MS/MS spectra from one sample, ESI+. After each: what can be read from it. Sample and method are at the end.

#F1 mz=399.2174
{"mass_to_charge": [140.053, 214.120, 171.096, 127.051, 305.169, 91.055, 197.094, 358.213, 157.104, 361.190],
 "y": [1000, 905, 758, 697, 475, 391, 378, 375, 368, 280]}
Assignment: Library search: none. No formula scored well. Small ions: 91.055 C7H7+. Possible markers: 91.055 (benzyl or tropylium). Observed at 245 s.

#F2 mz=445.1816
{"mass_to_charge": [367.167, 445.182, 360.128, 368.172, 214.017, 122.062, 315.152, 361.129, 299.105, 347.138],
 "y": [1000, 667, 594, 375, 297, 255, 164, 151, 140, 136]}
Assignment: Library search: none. No formula scored well. Small ions: 122.062 C7H8NO+. Observed at 235 s.

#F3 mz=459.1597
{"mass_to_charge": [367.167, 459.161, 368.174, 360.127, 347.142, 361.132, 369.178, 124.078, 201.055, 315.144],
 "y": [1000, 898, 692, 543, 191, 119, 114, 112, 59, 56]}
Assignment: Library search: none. Candidate ion formulas, none certain: C23H27N2O6S+, score 0.20. Small ions: 124.078 C7H10NO+. Observed at 234 s.

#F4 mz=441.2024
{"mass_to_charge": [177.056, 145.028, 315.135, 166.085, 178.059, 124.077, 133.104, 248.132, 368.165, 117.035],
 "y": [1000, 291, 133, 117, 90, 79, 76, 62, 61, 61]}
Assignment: Likely Diferuloyl putrescine, COc1cc(C=CC(=O)NCCCCNC(=O)C=Cc2ccc(O)c(OC)c2)ccc1O (C24H28N2O6, [M+H]+). Confidence 0.80. Observed at 244 s.
Chance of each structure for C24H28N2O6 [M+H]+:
Diferuloyl putrescine, COc1cc(C=CC(=O)NCCCCNC(=O)C=Cc2ccc(O)c(OC)c2)ccc1O (0.80)
not listed (0.20)

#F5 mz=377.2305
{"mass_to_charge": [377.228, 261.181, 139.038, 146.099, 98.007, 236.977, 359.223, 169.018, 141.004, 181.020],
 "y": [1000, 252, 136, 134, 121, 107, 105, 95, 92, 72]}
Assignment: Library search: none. No formula scored well. Precursor loses H2O to 359.223. Observed at 264 s.

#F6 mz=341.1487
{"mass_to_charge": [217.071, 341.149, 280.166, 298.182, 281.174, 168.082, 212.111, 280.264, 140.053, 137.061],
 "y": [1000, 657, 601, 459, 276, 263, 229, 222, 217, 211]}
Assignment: Ion formula probably C17H22N2NaO4+. A better scan would help confirm this. Observed at 232 s.

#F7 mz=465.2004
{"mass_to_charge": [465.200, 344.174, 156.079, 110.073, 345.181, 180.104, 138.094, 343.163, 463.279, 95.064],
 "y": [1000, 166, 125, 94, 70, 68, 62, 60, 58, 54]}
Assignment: C24H30N2NaO6+; most likely C24H30N2O6 as [M+Na]+. No structure assigned. This ion alone may not settle the call. Confidence 0.73. Observed at 232 s.

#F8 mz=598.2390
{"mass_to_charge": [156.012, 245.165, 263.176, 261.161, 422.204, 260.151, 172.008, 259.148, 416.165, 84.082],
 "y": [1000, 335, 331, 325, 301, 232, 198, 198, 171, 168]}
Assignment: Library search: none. No formula scored well. Small ions: 84.082 C5H10N+. Possible markers: 84.082 (lysine or pipecolate immonium). Observed at 251 s.

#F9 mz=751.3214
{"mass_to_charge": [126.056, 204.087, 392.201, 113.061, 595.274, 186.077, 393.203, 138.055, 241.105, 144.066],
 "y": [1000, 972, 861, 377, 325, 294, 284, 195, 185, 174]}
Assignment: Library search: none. Candidate ion formulas, none certain: C39H51N4O7S2+, score 0.16. Small ions: 144.066 C6H10NO3+, 126.056 C6H8NO2+. Observed at 265 s.

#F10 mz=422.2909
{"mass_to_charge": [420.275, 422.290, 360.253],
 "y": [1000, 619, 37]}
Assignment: Ion formula probably C24H40NO5+. This ion alone may not settle the call. Observed at 250 s.

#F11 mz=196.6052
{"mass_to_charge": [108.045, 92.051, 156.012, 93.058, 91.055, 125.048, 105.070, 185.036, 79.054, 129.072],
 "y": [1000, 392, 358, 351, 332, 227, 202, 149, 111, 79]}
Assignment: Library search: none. No formula scored well. Observed at 237 s.

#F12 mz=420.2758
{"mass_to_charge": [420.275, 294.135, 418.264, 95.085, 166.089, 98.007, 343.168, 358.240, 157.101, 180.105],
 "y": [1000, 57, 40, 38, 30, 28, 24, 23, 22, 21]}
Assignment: Ion formula probably C24H38NO5+. Observed at 252 s.

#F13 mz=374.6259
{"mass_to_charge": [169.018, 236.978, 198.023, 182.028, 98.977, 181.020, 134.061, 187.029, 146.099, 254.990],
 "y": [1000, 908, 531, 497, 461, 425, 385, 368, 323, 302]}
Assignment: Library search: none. No formula scored well. Observed at 259 s.

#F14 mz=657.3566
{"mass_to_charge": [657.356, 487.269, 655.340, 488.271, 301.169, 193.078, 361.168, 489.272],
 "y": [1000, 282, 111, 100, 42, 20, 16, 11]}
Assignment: C35H50N6NaO3S+; most likely C35H50N6O3S as [M+Na]+. No structure assigned. Confidence 0.71. Observed at 249 s.
Chance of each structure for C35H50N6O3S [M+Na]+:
CC(C)c1nc(CN(C)C(=O)NC(CCN2CCOCC2)C(=O)NC(CCC(N)Cc2ccccc2)Cc2ccccc2)cs1 (0.46)
not listed (0.54)

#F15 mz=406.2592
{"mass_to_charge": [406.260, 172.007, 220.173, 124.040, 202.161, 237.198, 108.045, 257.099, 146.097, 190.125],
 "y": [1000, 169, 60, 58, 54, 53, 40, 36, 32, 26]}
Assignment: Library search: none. No formula scored well. Small ions: 146.097 C10H12N+. Observed at 238 s.

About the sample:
Sample origin: Homo sapiens
MS platform: maXis
Preparation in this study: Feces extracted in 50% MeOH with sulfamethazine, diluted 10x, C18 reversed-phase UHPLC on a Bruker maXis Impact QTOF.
Treatment: no buffer
Clinical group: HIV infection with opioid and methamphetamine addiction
Method: C18 RP-UHPLC, Bruker maXis Impact
Extract: 50% methanol
Material: feces
Study: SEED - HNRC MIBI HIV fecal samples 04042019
